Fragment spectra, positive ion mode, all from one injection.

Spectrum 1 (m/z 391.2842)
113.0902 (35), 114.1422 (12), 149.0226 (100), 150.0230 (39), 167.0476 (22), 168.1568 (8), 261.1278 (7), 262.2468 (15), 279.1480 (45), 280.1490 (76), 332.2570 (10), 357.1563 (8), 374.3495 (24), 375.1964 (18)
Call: Best ion formula, uncertain: C24H39O4+. This scan alone may not settle the call. Much of the strong signal is not assigned to this ion. Eluted at 1808 s.

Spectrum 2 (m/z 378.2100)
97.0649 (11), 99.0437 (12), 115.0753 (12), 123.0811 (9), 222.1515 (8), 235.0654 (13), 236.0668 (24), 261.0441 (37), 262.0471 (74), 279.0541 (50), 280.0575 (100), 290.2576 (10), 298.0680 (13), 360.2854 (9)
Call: By mass alone: 123.0811 C8H11O+, 115.0753 C6H11O2+, 97.0649 C6H9O+. Eluted at 1809 s.

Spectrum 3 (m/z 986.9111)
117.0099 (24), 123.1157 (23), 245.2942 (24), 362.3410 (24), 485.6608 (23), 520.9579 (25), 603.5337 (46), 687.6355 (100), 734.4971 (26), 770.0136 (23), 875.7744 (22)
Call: The ion is C63H120NO6+. Eluted at 1812 s.

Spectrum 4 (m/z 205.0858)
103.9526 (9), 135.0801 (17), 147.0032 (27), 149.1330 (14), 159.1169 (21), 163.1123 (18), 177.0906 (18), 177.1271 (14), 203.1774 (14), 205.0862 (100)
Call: Best ion formula, uncertain: C12H13O3+. This scan alone may not settle the call. Eluted at 1817 s.

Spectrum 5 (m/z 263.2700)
104.9923 (28), 132.1385 (100, C7H18NO+)
Call: Best ion formula, uncertain: C14H35N2O2+. Confidence 0.74. Eluted at 1824 s.

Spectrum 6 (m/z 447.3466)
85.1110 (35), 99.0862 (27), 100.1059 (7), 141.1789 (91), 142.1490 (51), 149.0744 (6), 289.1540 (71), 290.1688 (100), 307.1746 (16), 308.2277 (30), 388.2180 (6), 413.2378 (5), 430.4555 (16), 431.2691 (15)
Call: Best ion formula, uncertain: C28H47O4+. This scan alone may not settle the call. Much of the strong signal is not assigned to this ion. Eluted at 1827 s.

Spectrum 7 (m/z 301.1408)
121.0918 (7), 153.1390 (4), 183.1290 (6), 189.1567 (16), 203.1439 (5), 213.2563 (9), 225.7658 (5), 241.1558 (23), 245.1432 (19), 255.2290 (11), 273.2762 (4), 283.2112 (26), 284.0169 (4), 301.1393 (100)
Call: By mass alone: 153.1390 C9H17N2+. Eluted at 1828 s.

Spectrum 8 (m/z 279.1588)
149.0236 (100, C8H5O3+), 279.1568 (17, precursor)
Call: C16H23O4+; most likely C16H22O4 as [M+H]+. No structure assigned. Class: Benzene and substituted derivatives. Confidence 0.80. Eluted at 1828 s.
Ranked candidates for C16H22O4 [M+H]+: Dibutyl phthalate, CCCCOC(=O)c1ccccc1C(=O)OCCCC, p=0.29 | Diisobutyl phthalate, CC(C)COC(=O)c1ccccc1C(=O)OCC(C)C, p=0.08 | Octyl hydrogen phthalate, CCCCCCCCOC(=O)c1ccccc1C(=O)O, p=0.07 | 2-Methyl butyl propyl phthalate, CCCOC(=O)c1ccccc1C(=O)OCC(C)CC, p=0.03 | other, p=0.53

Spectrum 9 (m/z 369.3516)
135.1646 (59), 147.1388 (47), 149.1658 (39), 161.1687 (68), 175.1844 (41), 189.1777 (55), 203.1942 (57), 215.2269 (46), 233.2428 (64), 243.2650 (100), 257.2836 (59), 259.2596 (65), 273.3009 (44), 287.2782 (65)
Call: The ion is C27H45+. This scan alone may not settle the call. Much of the strong signal is not assigned to this ion. Eluted at 1832 s.

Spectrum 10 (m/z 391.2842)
111.0458 (3), 113.0594 (7, C6H9O2+), 127.9459 (3), 149.0236 (100, C8H5O3+), 150.0269 (49), 176.1056 (3), 219.2555 (3), 233.9566 (3), 236.7339 (3), 300.8330 (3), 376.0662 (4), 379.3424 (4)
Call: [M+H]+ of C24H38O4; a weak lead is Dioctyl Phthalate, CCCCCCCCOC(=O)c1ccccc1C(=O)OCCCCCCCC or something close to it. Class: Benzene and substituted derivatives. Confidence 0.58. Eluted at 1833 s.
Ranked candidates for C24H38O4 [M+H]+: Dioctyl Phthalate, CCCCCCCCOC(=O)c1ccccc1C(=O)OCCCCCCCC, p=0.07 | Di-n-2-propylpentylphthalate, CCCC(CCC)COC(=O)c1ccccc1C(=O)OCC(CCC)CCC, p=0.06 | Diisooctyl phthalate, CC(C)CCCCCOC(=O)c1ccccc1C(=O)OCCCCCC(C)C, p=0.06 | other, p=0.81

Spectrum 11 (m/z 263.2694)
104.9923 (26), 132.1386 (100, C7H18NO+)
Call: Best ion formula, uncertain: C14H35N2O2+. Confidence 0.74. Eluted at 1836 s.

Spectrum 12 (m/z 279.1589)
149.0236 (100, C8H5O3+), 279.1561 (15)
Call: C16H23O4+; most likely C16H22O4 as [M+H]+. No structure assigned. Class: Benzene and substituted derivatives. Confidence 0.77. Eluted at 1840 s.
Ranked candidates for C16H22O4 [M+H]+: Diisobutyl phthalate, CC(C)COC(=O)c1ccccc1C(=O)OCC(C)C, p=0.27 | Dibutyl phthalate, CCCCOC(=O)c1ccccc1C(=O)OCCCC, p=0.08 | Octyl hydrogen phthalate, CCCCCCCCOC(=O)c1ccccc1C(=O)O, p=0.07 | other, p=0.58

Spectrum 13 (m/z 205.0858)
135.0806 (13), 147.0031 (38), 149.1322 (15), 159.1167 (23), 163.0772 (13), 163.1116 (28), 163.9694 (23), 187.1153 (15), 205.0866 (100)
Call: Best ion formula, uncertain: C12H13O3+. The call may need more than this one scan. Eluted at 1840 s.

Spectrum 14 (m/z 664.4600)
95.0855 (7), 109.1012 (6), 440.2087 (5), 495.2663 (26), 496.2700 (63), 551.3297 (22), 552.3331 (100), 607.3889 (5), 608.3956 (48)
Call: By mass alone: 109.1012 C8H13+, 95.0855 C7H11+. Eluted at 1844 s.

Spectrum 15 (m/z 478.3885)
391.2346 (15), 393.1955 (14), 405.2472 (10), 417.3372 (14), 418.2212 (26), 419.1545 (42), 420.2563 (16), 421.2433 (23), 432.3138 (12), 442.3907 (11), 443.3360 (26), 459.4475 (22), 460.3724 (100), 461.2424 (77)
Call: Best ion formula, uncertain: C29H52NO4+. Eluted at 1851 s.

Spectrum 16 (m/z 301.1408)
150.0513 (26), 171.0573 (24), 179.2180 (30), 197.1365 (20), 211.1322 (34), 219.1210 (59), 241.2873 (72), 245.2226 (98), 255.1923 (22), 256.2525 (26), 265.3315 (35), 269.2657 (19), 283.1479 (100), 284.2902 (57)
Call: Best ion formula, uncertain: C16H22NaO4+. This scan alone may not settle the call. Eluted at 1852 s.

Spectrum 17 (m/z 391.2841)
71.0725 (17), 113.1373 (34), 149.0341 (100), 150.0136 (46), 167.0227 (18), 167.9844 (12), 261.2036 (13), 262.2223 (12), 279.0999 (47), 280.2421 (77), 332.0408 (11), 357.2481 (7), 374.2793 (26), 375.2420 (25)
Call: Best ion formula, uncertain: C24H39O4+. This scan alone may not settle the call. Much of the strong signal is not assigned to this ion. Eluted at 1856 s.

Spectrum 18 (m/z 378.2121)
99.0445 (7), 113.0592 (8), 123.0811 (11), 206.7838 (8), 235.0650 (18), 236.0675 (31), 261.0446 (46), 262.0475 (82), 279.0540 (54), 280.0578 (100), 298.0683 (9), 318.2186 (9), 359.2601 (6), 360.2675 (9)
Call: By mass alone: 123.0811 C8H11O+, 99.0445 C5H7O2+. Eluted at 1856 s.

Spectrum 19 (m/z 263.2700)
104.9923 (28), 132.1386 (100, C7H18NO+)
Call: Best ion formula, uncertain: C14H35N2O2+. Confidence 0.74. Eluted at 1861 s.

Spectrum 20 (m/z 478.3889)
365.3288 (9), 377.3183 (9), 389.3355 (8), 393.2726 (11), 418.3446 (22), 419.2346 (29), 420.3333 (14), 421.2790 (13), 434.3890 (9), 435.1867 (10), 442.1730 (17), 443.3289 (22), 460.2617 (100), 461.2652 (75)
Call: Best ion formula, uncertain: C29H52NO4+. This scan alone may not settle the call. Much of the strong signal is not assigned to this ion. Eluted at 1863 s.

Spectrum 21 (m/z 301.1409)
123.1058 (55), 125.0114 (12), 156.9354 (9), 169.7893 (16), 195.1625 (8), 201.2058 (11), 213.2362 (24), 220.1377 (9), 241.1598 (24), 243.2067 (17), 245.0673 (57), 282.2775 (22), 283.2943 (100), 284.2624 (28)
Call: Best ion formula, uncertain: C16H22NaO4+. This scan alone may not settle the call. Eluted at 1864 s.

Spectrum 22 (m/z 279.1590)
149.0235 (100, C8H5O3+), 279.1561 (13)
Call: C16H23O4+; most likely C16H22O4 as [M+H]+. No structure assigned. Class: Benzene and substituted derivatives. Confidence 0.77. Eluted at 1864 s.
Ranked candidates for C16H22O4 [M+H]+: Dibutyl phthalate, CCCCOC(=O)c1ccccc1C(=O)OCCCC, p=0.27 | Diisobutyl phthalate, CC(C)COC(=O)c1ccccc1C(=O)OCC(C)C, p=0.08 | Octyl hydrogen phthalate, CCCCCCCCOC(=O)c1ccccc1C(=O)O, p=0.07 | other, p=0.58

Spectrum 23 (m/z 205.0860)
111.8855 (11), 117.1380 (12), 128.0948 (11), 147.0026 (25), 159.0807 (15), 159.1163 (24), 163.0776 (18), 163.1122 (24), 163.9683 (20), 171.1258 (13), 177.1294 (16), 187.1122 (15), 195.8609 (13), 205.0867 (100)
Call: Best ion formula, uncertain: C12H13O3+. This scan alone may not settle the call. Eluted at 1865 s.

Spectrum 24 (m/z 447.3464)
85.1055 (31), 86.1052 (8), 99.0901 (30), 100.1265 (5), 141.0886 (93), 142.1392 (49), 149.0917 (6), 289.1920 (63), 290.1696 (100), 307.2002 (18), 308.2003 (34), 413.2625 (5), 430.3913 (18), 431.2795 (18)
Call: Best ion formula, uncertain: C28H47O4+. This scan alone may not settle the call. Much of the strong signal is not assigned to this ion. Eluted at 1873 s.

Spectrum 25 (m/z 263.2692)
104.9922 (23), 132.1385 (100, C7H18NO+)
Call: Best ion formula, uncertain: C14H35N2O2+. Confidence 0.74. Eluted at 1873 s.

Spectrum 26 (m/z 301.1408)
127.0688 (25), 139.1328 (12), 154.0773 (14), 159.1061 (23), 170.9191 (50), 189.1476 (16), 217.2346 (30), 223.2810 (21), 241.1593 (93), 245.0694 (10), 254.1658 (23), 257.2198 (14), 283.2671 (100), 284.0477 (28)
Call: Best ion formula, uncertain: C16H22NaO4+. This scan alone may not settle the call. Eluted at 1877 s.

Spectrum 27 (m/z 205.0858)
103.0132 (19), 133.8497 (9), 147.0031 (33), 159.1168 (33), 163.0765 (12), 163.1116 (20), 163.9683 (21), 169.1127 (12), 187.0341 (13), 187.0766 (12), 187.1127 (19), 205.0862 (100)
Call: Best ion formula, uncertain: C12H13O3+. This scan alone may not settle the call. Eluted at 1877 s.

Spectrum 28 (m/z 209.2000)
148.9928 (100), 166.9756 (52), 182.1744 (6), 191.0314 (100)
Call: Reads as siloxane background ion. This scan alone may not settle the call. Confidence 0.84. Eluted at 1884 s.

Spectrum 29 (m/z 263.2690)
104.9923 (28), 132.1385 (100, C7H18NO+)
Call: Best ion formula, uncertain: C14H35N2O2+. Confidence 0.74. Eluted at 1885 s.

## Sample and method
Organism or sample type: Homo sapiens
Mass spectrometer: LTQ Orbitrap Velos
Treatment: Ebola virus infection
Extract: chloroform/methanol lipid phase (MPLEx)
Method: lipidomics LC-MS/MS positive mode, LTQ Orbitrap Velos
Material: hepatocarcinoma cell line cells
Time: 8 h
Dataset: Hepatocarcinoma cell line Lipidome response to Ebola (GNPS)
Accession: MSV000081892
